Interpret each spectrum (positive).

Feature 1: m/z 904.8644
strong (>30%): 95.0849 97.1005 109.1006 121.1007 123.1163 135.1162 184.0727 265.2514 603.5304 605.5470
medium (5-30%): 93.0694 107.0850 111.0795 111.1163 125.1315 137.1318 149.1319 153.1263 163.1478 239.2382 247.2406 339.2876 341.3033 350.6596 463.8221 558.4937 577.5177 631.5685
By mass alone: 163.1478 C12H19+, 149.1319 C11H17+, 137.1318 C10H17+, 135.1162 C10H15+, 125.1315 C9H17+, 123.1163 C9H15+, 121.1007 C9H13+, 111.1163 C8H15+, 109.1006 C8H13+, 107.0850 C8H11+, 97.1005 C7H13+, 95.0849 C7H11+, 93.0694 C7H9+. No confident formula. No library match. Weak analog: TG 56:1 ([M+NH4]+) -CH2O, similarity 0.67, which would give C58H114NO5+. Retention 73.4 min.

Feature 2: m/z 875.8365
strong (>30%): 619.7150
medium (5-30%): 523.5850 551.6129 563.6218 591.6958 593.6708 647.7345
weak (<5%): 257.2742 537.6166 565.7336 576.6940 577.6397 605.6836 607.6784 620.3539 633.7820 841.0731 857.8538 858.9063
The ion is C57H111O5+. A better scan would help confirm this. Retention 73.7 min.

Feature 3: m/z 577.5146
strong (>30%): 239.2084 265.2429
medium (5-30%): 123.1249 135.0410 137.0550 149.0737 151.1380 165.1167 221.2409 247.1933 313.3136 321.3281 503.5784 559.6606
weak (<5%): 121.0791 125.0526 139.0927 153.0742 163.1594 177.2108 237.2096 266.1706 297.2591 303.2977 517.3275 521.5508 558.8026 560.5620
The ion is C37H69O4+. A better scan would help confirm this. Retention 73.7 min.

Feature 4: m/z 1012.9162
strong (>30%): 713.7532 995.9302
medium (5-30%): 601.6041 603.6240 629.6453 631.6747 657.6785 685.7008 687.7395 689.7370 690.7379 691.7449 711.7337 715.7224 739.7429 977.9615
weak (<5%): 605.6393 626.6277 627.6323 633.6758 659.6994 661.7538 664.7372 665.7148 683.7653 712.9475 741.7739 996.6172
The ion is C65H122NO6+. A better scan would help confirm this. Retention 73.3 min.

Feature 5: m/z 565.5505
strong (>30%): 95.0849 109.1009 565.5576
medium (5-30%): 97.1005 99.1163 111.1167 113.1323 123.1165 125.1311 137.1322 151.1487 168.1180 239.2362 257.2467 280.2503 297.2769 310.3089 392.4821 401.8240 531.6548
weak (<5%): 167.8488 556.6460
Ranked ion formulas (unconfirmed): C37H73O3+, score 0.63. If right, neutral C37H72O3, [M+H]+. Assuming C37H73O3+: fragments: 297.2769 C19H37O2+, 257.2467 C16H33O2+, 239.2362 C16H31O+, 137.1322 C10H17+, 125.1311 C9H17+, 123.1165 C9H15+, 113.1323 C8H17+, 111.1167 C8H15+, 109.1009 C8H13+, 99.1163 C7H15+, 97.1005 C7H13+, 95.0849 C7H11+. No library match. Retention 73.2 min.

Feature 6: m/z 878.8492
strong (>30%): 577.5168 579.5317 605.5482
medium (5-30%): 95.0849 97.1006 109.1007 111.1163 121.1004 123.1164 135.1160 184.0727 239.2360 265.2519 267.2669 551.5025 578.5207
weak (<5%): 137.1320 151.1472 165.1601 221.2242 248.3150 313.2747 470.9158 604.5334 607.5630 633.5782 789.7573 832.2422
Best ion formula, uncertain: C56H112NO5+. A better scan would help confirm this. Much of the strong signal is not assigned to this ion. Retention 73.4 min.

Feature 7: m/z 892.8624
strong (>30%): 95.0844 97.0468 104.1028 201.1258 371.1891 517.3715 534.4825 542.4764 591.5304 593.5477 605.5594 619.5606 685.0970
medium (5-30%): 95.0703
Best ion formula, uncertain: C57H114NO5+. Retention 73.5 min.

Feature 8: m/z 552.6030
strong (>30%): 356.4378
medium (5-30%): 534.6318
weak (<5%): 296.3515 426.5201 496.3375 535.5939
The ion is C37H78NO+. A better scan would help confirm this. Retention 73.4 min.

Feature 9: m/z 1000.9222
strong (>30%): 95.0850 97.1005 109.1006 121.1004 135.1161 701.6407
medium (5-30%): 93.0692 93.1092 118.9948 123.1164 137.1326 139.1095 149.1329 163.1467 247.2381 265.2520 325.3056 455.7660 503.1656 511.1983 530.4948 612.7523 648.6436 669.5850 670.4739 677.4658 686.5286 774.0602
Best ion formula, uncertain: C64H122NO6+. Retention 73.5 min.
Annotated peaks: 93.0692 = C7H9+; 95.0850 = C7H11+; 97.1005 = C7H13+; 109.1006 = C8H13+; 121.1004 = C9H13+; 123.1164 = C9H15+; 135.1161 = C10H15+; 137.1326 = C10H17+; 149.1329 = C11H17+; 163.1467 = C12H19+; 265.2520 = C18H33O+; 701.6407 = C46H85O4+

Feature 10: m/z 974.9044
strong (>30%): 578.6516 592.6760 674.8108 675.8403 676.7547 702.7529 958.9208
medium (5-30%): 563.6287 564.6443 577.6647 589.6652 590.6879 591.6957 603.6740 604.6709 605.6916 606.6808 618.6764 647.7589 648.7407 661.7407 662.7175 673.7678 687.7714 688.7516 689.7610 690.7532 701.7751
Best ion formula, uncertain: C62H120NO6+. Retention 73.5 min.

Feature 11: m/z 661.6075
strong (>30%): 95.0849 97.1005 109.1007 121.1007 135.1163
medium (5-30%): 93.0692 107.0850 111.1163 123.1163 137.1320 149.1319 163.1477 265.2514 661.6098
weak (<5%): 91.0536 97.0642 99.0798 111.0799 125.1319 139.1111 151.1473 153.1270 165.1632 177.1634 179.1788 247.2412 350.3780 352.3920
Best ion formula, uncertain: C43H81O4+. Retention 73.3 min.
Annotated peaks: 93.0692 = C7H9+; 95.0849 = C7H11+; 97.1005 = C7H13+; 107.0850 = C8H11+; 109.1007 = C8H13+; 111.1163 = C8H15+; 121.1007 = C9H13+; 123.1163 = C9H15+; 135.1163 = C10H15+; 137.1320 = C10H17+; 149.1319 = C11H17+; 151.1473 = C11H19+; 163.1477 = C12H19+; 247.2412 = C18H31+; 265.2514 = C18H33O+; 661.6098 = C43H81O4+ precursor

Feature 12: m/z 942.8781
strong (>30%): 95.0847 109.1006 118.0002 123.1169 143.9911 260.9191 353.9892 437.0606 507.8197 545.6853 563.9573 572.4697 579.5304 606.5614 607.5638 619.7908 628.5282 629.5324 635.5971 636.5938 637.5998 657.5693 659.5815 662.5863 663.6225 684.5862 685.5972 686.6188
Best ion formula, uncertain: C61H116NO5+. Retention 73.3 min.

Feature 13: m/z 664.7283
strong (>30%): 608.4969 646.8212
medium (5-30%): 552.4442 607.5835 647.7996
Reads as inorganic or metal-containing ion. Retention 73.4 min.

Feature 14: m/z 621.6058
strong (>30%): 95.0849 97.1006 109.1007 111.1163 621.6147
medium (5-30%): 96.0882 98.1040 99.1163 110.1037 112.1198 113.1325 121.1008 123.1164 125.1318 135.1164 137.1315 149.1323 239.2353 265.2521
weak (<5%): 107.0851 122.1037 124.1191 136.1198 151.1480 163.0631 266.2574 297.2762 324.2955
By mass alone: 149.1323 C11H17+, 137.1315 C10H17+, 135.1164 C10H15+, 125.1318 C9H17+, 123.1164 C9H15+, 121.1008 C9H13+, 113.1325 C8H17+, 111.1163 C8H15+, 109.1007 C8H13+, 99.1163 C7H15+, 97.1006 C7H13+, 95.0849 C7H11+. No confident formula. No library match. Retention 73.7 min.

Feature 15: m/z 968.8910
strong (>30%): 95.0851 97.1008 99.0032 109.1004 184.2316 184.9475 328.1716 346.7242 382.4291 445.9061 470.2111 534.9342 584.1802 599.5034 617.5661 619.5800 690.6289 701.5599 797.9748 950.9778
Best ion formula, uncertain: C63H118NO5+. A better scan would help confirm this. Retention 73.4 min.

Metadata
Organism or sample type: Homo sapiens
Mass spectrometer: LTQ Orbitrap Velos
Preparation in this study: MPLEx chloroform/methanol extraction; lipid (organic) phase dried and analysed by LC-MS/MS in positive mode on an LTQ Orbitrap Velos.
Time: 0 hours
Material: Calu-3 2B4 cells
Treatment: MERS-CoV expressing RFP infection
Method: lipidomics, positive mode
Dataset: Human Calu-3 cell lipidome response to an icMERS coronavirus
